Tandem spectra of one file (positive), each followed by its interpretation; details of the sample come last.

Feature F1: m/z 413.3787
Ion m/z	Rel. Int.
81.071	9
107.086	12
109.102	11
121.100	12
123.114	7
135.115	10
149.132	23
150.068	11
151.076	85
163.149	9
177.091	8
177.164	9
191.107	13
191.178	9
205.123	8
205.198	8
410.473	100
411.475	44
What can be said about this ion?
Fragments with one fitting formula: 151.076 C9H11O2+, 149.132 C11H17+, 109.102 C8H13+, 107.086 C8H11+. Retention 658 s.

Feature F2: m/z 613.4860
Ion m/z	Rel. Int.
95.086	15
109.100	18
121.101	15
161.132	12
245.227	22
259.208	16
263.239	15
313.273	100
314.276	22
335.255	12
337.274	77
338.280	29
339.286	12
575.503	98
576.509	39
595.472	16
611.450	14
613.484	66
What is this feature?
Best ion formula, uncertain: C39H65O5+. This scan alone may not settle the call. Retention 659 s.

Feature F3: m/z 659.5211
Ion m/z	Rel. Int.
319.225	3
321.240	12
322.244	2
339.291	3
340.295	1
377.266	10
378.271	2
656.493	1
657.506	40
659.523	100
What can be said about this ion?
Ion formula C39H72NaO6+; adduct and structure open. Retention 663 s.

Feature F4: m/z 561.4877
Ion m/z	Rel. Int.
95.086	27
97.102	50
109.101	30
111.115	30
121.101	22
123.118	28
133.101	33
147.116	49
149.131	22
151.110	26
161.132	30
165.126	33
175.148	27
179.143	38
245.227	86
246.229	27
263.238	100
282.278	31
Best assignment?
Ion formula C36H65O4+; adduct and structure open. Likely class: Fatty Acyls. Retention 681 s.
Peaks: 95.086 C7H11+; 97.102 C7H13+; 109.101 C8H13+; 121.101 C9H13+; 133.101 C10H13+; 147.116 C11H15+; 161.132 C12H17+; 175.148 C13H19+; 179.143 C12H19O+; 245.227 C18H29+

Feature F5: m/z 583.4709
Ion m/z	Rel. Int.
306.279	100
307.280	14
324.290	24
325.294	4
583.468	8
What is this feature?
Ion formula C36H64NaO4+; adduct and structure open. This ion alone may not settle the call. Some main peaks are unassigned, so the spectrum may be mixed. Retention 682 s.

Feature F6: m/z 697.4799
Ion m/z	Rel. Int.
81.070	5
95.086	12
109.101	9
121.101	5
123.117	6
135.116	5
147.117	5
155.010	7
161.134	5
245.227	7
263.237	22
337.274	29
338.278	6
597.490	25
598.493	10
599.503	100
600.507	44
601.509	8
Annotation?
Likely formula C39H69O8P ([M+H]+, ion C39H70O8P+). Likely class: Glycerophospholipids. Retention 691 s.
Peaks: 81.070 C6H9+; 95.086 C7H11+; 109.101 C8H13+; 121.101 C9H13+; 123.117 C9H15+; 135.116 C10H15+; 147.117 C11H15+; 155.010 C3H8O5P+; 245.227 C18H29+; 263.237 C18H31O+; 337.274 C21H37O3+; 599.503 C39H67O4+

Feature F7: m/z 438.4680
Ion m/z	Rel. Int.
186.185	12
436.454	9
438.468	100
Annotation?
Likely formula C29H59NO ([M+H]+, ion C29H60NO+). Retention 708 s.
Chance of each structure for C29H59NO [M+H]+: CCCCCCCCCCCCCCCCCCNC(=O)CCCCCCCCCC (in silico) 0.14; N-heptyldocosanamide, CCCCCCCCCCCCCCCCCCCCCC(=O)NCCCCCCC 0.04; nonacosanamide, CCCCCCCCCCCCCCCCCCCCCCCCCCCCC(N)=O 0.04; something else 0.78
Peaks: 186.185 C11H24NO+; 438.468 precursor

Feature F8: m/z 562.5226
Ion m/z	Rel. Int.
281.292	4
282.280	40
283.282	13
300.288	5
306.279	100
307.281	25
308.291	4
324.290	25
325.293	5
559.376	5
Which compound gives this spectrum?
Likely formula C36H67NO3 ([M+H]+, ion C36H68NO3+). Retention 712 s.
Chance of each structure for C36H67NO3 [M+H]+: CCCCCC=CCC=CCCCCCCCC(=O)NCCOC(=O)CCCCCCCCCCCCCCC (in silico) 0.15; 2-(hexadecanoylamino)ethyl (9Z,12Z)-octadeca-9,12-dienoate, CCCCCC=CCC=CCCCCCCCC(=O)OCCNC(=O)CCCCCCCCCCCCCCC 0.03; something else 0.82
Peaks: 282.280 C18H36NO+; 306.279 C20H36NO+; 324.290 C20H38NO2+

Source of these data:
Source given for the study: food metagenome
MS platform: maXis
Preparation in this study: Standard ethanol extraction; C18 reversed-phase UHPLC; Bruker maXis Impact QTOF, positive polarity LC-MS/MS.
Method: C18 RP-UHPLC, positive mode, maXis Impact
Material: hemp seed
Extract: ethanol
Project: GFOP - Food - Plate11 grain nut
Accession: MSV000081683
